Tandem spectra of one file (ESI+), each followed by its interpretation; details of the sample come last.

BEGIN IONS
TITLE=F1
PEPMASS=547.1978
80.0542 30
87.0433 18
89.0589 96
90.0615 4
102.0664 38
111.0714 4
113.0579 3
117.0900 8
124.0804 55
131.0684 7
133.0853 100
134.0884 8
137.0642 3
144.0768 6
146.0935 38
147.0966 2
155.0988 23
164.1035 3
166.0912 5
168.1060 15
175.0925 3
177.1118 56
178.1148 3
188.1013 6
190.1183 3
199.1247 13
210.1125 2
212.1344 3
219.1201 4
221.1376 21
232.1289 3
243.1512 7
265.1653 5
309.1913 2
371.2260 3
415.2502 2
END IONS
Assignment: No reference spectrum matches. No formula scored well. Low-mass fragments fit 89.0589 C4H9O2+, 87.0433 C4H7O2+. Commonly read as 89.0589 (polyethylene glycol unit), though other structures fit. Observed at 4.5 min.

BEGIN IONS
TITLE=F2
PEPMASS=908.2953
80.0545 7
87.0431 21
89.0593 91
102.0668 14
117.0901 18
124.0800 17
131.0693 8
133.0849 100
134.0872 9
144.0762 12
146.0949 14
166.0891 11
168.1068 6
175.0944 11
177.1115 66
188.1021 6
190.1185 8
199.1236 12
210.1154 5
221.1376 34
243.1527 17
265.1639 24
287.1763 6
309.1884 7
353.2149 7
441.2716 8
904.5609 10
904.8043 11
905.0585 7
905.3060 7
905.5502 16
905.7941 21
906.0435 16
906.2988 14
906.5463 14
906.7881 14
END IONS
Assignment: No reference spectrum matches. No formula scored well. Low-mass fragments fit 144.0762 C5H10N3O2+, 89.0593 C4H9O2+, 87.0431 C4H7O2+. Commonly read as 89.0593 (polyethylene glycol unit), though other structures fit. Observed at 4.5 min.

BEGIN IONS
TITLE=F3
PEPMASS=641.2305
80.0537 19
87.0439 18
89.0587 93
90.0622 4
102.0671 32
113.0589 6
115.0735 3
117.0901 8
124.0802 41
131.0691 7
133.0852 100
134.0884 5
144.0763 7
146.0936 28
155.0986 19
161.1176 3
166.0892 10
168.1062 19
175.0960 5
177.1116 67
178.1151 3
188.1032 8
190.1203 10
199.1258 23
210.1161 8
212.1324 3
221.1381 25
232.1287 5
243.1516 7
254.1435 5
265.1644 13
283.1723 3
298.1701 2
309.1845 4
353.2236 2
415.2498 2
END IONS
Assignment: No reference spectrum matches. No formula scored well. Low-mass fragments fit 89.0587 C4H9O2+, 87.0439 C4H7O2+. Commonly read as 89.0587 (polyethylene glycol unit), though other structures fit. Observed at 4.6 min.

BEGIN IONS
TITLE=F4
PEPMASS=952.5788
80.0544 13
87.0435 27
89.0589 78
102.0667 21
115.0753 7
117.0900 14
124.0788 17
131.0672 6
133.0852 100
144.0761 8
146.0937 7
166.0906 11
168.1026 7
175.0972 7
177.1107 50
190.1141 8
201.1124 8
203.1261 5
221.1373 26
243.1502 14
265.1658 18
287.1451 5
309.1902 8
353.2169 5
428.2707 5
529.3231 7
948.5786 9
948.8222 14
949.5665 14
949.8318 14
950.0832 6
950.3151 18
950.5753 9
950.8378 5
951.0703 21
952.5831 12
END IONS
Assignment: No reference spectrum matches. No formula scored well. Low-mass fragments fit 168.1026 C9H14NO2+, 144.0761 C5H10N3O2+, 89.0589 C4H9O2+, 87.0435 C4H7O2+. Commonly read as 89.0589 (polyethylene glycol unit), though other structures fit. Observed at 4.5 min.

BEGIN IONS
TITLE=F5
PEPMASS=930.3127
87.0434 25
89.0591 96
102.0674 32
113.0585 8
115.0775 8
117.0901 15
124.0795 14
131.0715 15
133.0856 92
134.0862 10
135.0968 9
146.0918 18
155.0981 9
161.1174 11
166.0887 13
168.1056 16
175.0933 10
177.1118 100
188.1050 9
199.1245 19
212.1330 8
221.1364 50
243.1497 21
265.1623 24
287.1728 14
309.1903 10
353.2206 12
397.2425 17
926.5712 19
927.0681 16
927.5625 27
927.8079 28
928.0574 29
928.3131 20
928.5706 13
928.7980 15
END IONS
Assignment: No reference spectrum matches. No formula scored well. Low-mass fragments fit 161.1174 C8H17O3+, 146.0918 C5H12N3O2+, 89.0591 C4H9O2+, 87.0434 C4H7O2+. Commonly read as 89.0591 (polyethylene glycol unit), though other structures fit. Observed at 4.5 min.

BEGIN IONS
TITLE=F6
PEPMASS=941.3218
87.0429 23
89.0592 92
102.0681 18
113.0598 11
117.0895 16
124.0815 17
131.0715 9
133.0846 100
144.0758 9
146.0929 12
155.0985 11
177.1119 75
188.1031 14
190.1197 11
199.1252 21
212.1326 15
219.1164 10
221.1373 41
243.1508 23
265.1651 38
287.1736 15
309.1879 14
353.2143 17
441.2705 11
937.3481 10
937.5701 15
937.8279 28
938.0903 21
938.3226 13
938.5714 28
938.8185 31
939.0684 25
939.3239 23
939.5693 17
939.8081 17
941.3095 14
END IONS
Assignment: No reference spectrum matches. No formula scored well. Low-mass fragments fit 144.0758 C5H10N3O2+, 113.0598 C6H9O2+, 89.0592 C4H9O2+, 87.0429 C4H7O2+. Commonly read as 89.0592 (polyethylene glycol unit), though other structures fit. Observed at 4.5 min.

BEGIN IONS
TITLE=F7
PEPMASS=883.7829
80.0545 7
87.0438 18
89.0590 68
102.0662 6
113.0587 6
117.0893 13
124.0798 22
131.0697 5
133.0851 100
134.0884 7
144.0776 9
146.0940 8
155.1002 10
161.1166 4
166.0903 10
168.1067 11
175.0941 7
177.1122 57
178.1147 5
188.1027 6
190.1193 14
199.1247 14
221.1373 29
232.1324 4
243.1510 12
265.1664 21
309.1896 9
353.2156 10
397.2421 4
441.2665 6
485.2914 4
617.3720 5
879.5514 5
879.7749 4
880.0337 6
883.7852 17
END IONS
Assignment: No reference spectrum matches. No formula scored well. Low-mass fragments fit 89.0590 C4H9O2+, 87.0438 C4H7O2+. Commonly read as 89.0590 (polyethylene glycol unit), though other structures fit. Observed at 4.5 min.

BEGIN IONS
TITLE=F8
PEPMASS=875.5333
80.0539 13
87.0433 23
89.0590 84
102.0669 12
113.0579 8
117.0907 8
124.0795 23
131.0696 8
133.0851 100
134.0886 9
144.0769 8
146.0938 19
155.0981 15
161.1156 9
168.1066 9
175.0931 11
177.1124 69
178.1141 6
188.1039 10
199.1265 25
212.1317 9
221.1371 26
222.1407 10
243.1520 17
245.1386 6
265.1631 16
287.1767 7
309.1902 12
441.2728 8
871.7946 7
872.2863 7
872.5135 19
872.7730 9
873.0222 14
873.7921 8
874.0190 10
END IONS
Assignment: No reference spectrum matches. No formula scored well. Low-mass fragments fit 89.0590 C4H9O2+, 87.0433 C4H7O2+. Commonly read as 89.0590 (polyethylene glycol unit), though other structures fit. Observed at 4.5 min.

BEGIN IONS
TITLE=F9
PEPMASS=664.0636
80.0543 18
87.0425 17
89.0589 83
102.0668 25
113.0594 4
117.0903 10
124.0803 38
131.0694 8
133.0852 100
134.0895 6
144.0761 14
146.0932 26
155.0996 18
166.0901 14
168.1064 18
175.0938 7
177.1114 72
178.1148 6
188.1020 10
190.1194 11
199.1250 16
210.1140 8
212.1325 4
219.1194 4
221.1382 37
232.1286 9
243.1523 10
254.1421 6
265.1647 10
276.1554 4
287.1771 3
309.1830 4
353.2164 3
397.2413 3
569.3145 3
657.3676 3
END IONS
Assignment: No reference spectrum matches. No formula scored well. Low-mass fragments fit 144.0761 C5H10N3O2+, 89.0589 C4H9O2+. Commonly read as 89.0589 (polyethylene glycol unit), though other structures fit. Observed at 4.5 min.

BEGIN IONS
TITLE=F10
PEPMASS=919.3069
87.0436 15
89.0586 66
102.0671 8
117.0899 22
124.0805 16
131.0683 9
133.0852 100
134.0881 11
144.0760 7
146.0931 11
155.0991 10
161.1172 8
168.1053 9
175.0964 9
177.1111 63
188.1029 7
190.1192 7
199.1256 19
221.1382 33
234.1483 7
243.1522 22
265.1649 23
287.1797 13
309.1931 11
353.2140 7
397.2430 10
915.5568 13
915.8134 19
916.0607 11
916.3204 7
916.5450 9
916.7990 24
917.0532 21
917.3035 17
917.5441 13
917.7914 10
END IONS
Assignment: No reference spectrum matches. No formula scored well. Low-mass fragments fit 161.1172 C8H17O3+, 144.0760 C5H10N3O2+, 89.0586 C4H9O2+, 87.0436 C4H7O2+. Commonly read as 89.0586 (polyethylene glycol unit), though other structures fit. Observed at 4.5 min.

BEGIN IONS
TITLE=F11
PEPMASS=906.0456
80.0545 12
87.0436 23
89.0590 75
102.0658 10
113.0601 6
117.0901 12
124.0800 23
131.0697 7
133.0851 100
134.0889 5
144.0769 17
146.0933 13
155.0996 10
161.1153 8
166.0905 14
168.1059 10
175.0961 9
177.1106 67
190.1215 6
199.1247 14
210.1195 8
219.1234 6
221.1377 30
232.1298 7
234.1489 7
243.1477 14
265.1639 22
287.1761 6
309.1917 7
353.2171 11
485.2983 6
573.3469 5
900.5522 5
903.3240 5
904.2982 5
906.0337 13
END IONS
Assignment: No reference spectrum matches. No formula scored well. Low-mass fragments fit 113.0601 C6H9O2+, 89.0590 C4H9O2+, 87.0436 C4H7O2+. Commonly read as 89.0590 (polyethylene glycol unit), though other structures fit. Observed at 4.5 min.

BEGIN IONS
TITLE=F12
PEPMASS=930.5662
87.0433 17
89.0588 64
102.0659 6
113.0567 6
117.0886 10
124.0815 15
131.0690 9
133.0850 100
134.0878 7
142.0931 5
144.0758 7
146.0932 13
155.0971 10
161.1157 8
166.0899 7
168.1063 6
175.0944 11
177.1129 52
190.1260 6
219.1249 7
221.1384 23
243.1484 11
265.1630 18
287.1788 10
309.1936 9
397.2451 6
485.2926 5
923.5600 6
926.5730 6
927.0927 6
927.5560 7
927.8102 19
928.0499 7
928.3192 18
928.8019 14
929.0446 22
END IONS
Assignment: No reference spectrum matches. No formula scored well. Low-mass fragments fit 144.0758 C5H10N3O2+, 89.0588 C4H9O2+, 87.0433 C4H7O2+. Commonly read as 89.0588 (polyethylene glycol unit), though other structures fit. Observed at 4.5 min.

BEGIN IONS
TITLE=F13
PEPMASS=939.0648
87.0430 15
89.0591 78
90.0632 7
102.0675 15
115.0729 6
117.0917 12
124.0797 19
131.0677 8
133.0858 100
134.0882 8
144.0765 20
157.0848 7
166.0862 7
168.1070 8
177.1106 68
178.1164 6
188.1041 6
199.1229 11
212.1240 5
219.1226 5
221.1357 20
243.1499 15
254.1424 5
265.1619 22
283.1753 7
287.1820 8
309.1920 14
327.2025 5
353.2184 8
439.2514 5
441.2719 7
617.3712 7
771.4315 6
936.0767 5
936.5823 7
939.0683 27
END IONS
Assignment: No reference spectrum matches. No formula scored well. Low-mass fragments fit 117.0917 C6H13O2+, 89.0591 C4H9O2+, 87.0430 C4H7O2+. Commonly read as 89.0591 (polyethylene glycol unit), though other structures fit. Observed at 4.5 min.

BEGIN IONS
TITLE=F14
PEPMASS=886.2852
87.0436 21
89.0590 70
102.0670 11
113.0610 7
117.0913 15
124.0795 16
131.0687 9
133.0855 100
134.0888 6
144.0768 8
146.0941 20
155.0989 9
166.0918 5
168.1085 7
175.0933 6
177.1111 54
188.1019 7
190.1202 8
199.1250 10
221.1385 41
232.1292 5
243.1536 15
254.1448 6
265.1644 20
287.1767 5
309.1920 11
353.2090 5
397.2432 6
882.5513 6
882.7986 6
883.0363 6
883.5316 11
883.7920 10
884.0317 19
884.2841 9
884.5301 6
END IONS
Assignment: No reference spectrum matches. No formula scored well. Low-mass fragments fit 117.0913 C6H13O2+, 89.0590 C4H9O2+, 87.0436 C4H7O2+. Commonly read as 89.0590 (polyethylene glycol unit), though other structures fit. Observed at 4.5 min.

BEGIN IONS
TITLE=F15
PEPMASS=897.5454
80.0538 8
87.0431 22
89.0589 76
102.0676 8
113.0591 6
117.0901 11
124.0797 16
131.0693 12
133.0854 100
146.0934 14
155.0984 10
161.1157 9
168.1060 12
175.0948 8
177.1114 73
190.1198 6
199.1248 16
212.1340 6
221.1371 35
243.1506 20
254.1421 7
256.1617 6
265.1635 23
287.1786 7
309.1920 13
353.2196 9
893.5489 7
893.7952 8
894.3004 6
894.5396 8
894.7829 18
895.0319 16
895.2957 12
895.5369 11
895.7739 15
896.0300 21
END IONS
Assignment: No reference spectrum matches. No formula scored well. Low-mass fragments fit 89.0589 C4H9O2+, 87.0431 C4H7O2+. Commonly read as 89.0589 (polyethylene glycol unit), though other structures fit. Observed at 4.5 min.

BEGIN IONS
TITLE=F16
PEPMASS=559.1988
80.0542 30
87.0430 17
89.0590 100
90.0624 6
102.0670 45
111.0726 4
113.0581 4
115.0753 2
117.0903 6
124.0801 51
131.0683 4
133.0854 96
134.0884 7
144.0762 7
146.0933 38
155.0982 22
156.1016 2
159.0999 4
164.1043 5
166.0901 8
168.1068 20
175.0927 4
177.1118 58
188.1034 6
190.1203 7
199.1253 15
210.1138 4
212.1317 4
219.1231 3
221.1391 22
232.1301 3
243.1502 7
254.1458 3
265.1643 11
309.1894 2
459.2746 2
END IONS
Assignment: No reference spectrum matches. No formula scored well. Low-mass fragments fit 144.0762 C5H10N3O2+, 89.0590 C4H9O2+, 87.0430 C4H7O2+. Commonly read as 89.0590 (polyethylene glycol unit), though other structures fit. Observed at 4.5 min.

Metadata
Source: Homo sapiens
MS platform: maXis
Study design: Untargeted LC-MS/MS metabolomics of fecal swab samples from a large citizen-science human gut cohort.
Clinical group: healthy
Material: feces
Extract: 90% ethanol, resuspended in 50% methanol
Data set: AmericanGut3K dataset
